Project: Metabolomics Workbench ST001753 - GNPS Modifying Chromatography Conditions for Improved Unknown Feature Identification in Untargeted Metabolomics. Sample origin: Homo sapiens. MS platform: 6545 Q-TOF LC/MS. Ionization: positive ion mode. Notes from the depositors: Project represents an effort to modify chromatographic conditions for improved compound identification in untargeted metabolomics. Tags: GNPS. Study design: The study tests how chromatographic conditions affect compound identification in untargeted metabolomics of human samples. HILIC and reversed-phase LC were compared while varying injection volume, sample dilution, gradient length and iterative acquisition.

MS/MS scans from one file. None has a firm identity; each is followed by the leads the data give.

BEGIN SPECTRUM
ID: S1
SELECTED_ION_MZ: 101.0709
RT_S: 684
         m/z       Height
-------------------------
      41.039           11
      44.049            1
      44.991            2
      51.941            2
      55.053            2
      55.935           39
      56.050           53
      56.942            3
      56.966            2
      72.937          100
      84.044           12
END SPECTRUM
Best ion formula, uncertain: C4H9N2O+. Much of the strong signal is not assigned to this ion.

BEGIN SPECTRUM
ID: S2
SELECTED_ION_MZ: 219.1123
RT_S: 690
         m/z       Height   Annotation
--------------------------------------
      41.038            3
      55.055            3
      84.045          100    C4H6NO+
      91.054           92      C7H7+
      94.064            5     C6H8N+
     101.965            3
     115.055            3
     118.063            3
     136.075           26 C8H10NO+ (loss of C4H5NO)
     160.075            9 C10H10NO+ (loss of C2H5NO)
     163.050            3
     172.966            3
     186.979            2
     201.101            5
END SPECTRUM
Likely formula C12H14N2O2 ([M+H]+, ion C12H15N2O2+). Confidence 0.82.

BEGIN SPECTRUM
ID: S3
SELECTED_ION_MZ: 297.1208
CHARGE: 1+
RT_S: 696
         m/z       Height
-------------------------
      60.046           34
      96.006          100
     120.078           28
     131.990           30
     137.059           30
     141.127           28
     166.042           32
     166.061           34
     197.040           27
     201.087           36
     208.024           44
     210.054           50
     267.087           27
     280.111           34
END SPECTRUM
By mass alone: 141.127 C9H17O+.

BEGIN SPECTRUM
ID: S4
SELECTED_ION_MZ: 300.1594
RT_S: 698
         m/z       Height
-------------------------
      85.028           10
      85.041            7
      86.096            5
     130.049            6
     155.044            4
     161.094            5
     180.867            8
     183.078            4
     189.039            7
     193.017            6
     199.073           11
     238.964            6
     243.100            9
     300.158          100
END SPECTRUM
Best ion formula, uncertain: C18H22NO3+.

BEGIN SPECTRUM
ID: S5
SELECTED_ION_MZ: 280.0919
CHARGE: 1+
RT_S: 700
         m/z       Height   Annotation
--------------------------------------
      70.065            9     C4H8N+
      71.072           11
      81.072            8
      86.097           39    C5H12N+
     104.107           57   C5H14NO+
     108.051           13
     139.046            9
     145.068            9
     200.068            8 C5H15NO5P+ (loss of C3H5NaO)
     200.087           15
     218.113            8
     221.017          100 C5H11NaO6P+ (loss of C3H9N)
     238.976            9
     262.123            8
END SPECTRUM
Tentatively Glycero-3-phosphocholine, C[N+](C)(C)CCOP(=O)([O-])OCC(O)CO (C8H20NO6P, [M+Na]+). Likely class: Glycerophospholipids. Confidence 0.58.
Possible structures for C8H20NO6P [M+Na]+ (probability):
- 0.58 Glycero-3-phosphocholine, C[N+](C)(C)CCOP(=O)([O-])OCC(O)CO
- 0.10 beta-glycerylphosphocholine, C[N+](C)(C)CCOP(=O)([O-])OC(CO)CO
- 0.32 other

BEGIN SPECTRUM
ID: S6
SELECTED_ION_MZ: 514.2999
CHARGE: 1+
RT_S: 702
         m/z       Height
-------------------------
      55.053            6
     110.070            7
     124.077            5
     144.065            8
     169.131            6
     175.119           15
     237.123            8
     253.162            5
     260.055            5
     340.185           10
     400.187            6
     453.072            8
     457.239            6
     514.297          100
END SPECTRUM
By mass alone: 144.065 C6H10NO3+, 55.053 C4H7+.

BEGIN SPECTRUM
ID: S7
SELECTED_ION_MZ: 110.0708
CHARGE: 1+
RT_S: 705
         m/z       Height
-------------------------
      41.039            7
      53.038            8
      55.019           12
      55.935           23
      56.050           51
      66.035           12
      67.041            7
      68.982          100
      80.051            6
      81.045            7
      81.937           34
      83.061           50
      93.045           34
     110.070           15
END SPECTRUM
Precursor loses NH3 to 93.045, HCN to 83.061. By mass alone: 83.061 C4H7N2+, 81.045 C4H5N2+, 56.050 C3H6N+, 53.038 C4H5+, 41.039 C3H5+.

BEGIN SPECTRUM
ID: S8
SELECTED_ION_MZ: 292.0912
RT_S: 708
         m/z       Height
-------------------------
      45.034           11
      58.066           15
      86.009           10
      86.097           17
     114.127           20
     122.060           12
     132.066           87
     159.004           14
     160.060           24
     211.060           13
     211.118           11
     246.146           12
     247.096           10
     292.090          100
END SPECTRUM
By mass alone: 160.060 C6H10NO4+, 132.066 C5H10NO3+, 122.060 C7H8NO+, 45.034 C2H5O+.

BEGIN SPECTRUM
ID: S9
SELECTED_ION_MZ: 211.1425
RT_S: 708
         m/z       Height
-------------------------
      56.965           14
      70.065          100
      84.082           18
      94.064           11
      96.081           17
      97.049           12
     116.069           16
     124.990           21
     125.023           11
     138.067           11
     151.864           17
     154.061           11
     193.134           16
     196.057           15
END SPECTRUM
By mass alone: 96.081 C6H10N+, 94.064 C6H8N+, 70.065 C4H8N+. Commonly read as 70.065 (proline immonium), though other structures fit.

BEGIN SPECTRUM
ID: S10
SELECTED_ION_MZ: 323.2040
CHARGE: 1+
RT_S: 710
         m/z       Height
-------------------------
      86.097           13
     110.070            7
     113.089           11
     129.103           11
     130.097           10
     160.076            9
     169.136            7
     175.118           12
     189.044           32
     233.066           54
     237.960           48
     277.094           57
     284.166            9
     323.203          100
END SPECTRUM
By mass alone: 130.097 C5H12N3O+.

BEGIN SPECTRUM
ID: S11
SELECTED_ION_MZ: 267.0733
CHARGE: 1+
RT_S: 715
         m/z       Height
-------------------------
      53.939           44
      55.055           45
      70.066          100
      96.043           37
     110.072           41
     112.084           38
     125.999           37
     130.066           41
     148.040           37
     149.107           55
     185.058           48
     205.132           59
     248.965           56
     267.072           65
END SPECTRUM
Not annotated.

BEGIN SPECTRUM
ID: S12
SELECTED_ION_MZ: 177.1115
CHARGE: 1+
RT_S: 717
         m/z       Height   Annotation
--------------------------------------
      44.050           11
      45.034          100     C2H5O+
      56.049           10
      71.068           10
      72.937            8
      85.039            7
      88.981            9
      89.037           14 C7H5+ (loss of CH12O4)
      89.060           18 C4H9O2+ (loss of C4H8O2)
      91.055           13
     117.034           30
     133.027            8
     134.037           15
     149.019            6
END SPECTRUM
Best ion formula, uncertain: C8H17O4+. Confidence 0.86.
Possible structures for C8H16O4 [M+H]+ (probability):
- 0.14 Metaldehyde, CC1OC(C)OC(C)OC(C)O1
- 0.04 12-Crown-4, C1COCCOCCOCCO1
- 0.82 other

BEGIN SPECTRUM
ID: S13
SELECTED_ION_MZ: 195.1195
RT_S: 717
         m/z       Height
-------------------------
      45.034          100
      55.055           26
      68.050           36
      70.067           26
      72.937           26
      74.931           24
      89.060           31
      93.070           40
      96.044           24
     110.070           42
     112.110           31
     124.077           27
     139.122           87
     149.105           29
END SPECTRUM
By mass alone: 93.070 C7H9+.

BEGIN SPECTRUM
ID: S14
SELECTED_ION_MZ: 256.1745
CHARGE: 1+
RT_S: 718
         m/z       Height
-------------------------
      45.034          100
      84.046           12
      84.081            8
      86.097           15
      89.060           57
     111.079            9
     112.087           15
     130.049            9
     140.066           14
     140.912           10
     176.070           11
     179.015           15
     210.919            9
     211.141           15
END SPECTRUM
By mass alone: 86.097 C5H12N+, 84.081 C5H10N+. Commonly read as 86.097 (leucine or isoleucine immonium), though other structures fit.

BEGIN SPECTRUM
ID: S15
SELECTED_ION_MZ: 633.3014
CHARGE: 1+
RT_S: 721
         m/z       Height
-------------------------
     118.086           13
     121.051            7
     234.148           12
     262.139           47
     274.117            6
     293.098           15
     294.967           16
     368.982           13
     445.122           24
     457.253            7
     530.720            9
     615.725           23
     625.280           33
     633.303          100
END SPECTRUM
By mass alone: 121.051 C5H5N4+, 118.086 C5H12NO2+.

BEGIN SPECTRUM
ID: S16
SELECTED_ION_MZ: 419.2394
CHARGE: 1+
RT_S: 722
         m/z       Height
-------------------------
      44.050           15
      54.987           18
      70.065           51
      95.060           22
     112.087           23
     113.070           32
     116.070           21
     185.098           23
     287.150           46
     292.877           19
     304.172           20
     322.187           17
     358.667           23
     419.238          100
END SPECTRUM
The ion is C20H31N6O4+.

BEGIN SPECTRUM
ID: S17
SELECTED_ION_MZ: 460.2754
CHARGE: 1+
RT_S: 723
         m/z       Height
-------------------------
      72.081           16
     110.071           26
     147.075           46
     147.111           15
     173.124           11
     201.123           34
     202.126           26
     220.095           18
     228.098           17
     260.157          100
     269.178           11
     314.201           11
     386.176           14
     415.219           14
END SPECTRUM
By mass alone: 110.071 C5H8N3+, 72.081 C4H10N+. Commonly read as 110.071 (histidine immonium), though other structures fit.

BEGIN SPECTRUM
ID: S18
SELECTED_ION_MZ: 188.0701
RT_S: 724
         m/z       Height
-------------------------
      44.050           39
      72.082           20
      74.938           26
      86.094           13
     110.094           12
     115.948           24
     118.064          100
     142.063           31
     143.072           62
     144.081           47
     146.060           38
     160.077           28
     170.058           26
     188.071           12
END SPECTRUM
The ion is C11H10NO2+.

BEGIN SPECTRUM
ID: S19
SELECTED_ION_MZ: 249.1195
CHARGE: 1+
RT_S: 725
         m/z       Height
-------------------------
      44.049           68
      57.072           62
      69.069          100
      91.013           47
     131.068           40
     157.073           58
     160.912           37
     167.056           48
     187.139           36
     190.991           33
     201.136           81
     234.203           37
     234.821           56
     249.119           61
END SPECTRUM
By mass alone: 44.049 C2H6N+.

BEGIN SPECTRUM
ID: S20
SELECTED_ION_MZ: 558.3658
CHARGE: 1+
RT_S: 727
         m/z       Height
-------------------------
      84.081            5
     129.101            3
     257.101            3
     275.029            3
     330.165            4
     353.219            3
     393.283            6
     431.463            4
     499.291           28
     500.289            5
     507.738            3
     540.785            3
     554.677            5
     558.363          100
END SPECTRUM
Precursor loses C3H9N to 499.291. By mass alone: 84.081 C5H10N+. Commonly read as 84.081 (lysine or pipecolate immonium), though other structures fit.

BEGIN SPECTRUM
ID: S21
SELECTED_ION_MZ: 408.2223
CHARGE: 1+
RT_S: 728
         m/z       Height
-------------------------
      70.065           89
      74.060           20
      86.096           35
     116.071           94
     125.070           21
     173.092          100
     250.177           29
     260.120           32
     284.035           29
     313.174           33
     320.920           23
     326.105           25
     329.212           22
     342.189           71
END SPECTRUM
By mass alone: 173.092 C7H13N2O3+, 86.096 C5H12N+, 74.060 C3H8NO+, 70.065 C4H8N+. Commonly read as 86.096 (leucine or isoleucine immonium), 70.065 (proline immonium), though other structures fit.

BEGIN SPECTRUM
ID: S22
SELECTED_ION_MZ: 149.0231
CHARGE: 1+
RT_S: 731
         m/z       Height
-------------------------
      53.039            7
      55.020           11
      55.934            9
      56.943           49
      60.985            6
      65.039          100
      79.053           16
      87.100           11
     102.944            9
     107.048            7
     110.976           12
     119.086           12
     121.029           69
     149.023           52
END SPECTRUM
The ion is C8H5O3+.

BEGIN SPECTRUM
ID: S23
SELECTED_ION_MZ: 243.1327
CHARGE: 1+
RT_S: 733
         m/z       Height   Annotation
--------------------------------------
      44.051            9
      54.034            8     C3H4N+
      67.055           13      C5H7+
      69.070           29      C5H9+
      81.069           10      C6H9+
      84.045           82    C4H6NO+
      97.066            9
     101.072           16   C4H9N2O+
     114.091            7   C6H12NO+
     123.116            9     C9H15+
     129.065           14  C5H9N2O2+
     130.049          100   C5H8NO3+
     152.107           12 C9H14NO+ (loss of C2H5NO3)
     155.948            8
END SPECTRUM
Best ion formula, uncertain: C11H19N2O4+. Confidence 0.59.

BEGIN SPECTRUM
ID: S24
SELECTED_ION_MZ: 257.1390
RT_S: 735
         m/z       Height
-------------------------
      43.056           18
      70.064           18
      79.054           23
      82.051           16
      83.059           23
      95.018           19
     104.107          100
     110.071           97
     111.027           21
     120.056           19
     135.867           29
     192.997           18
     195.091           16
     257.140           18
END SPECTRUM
By mass alone: 110.071 C5H8N3+, 79.054 C6H7+. Commonly read as 110.071 (histidine immonium), though other structures fit.

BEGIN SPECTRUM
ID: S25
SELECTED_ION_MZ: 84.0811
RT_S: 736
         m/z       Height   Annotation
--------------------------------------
      40.971            8
      41.039           18 C3H5+ (loss of C2H5N)
      42.034           23 C2H4N+ (loss of C3H6)
      42.985            7
      53.966            5
      55.055            9 C4H7+ (loss of CH3N)
      55.946            5
      56.050          100 C3H6N+ (loss of C2H4)
      56.942            2
      66.034            5
      67.054            5 C5H7+ (loss of NH3)
      68.051            5
      69.064            9
      84.081           31  precursor
END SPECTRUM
Best ion formula, uncertain: C5H10N+. The call may need more than this one scan. Confidence 0.50.

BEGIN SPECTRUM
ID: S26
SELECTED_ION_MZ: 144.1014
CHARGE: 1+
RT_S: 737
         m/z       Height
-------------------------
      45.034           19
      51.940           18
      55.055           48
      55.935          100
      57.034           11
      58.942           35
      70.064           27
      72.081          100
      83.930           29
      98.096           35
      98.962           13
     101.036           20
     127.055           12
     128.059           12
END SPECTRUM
The ion is C7H14NO2+.

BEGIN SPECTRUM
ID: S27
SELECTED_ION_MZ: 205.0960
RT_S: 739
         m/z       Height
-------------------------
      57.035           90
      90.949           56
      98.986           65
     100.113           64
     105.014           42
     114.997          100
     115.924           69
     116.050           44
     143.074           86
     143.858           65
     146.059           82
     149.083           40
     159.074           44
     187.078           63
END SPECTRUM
Unknown.

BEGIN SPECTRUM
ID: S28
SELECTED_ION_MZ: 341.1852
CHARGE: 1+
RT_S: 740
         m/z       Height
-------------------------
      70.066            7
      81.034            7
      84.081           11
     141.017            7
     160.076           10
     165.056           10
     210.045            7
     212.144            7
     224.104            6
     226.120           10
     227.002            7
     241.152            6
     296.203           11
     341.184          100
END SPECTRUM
Best ion formula, uncertain: C20H25N2O3+.

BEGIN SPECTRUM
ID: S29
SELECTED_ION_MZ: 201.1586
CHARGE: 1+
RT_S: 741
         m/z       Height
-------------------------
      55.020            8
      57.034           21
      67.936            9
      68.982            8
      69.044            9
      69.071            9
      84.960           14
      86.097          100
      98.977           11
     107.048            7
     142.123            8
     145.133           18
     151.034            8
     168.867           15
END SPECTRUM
By mass alone: 145.133 C7H17N2O+, 69.044 C3H5N2+.
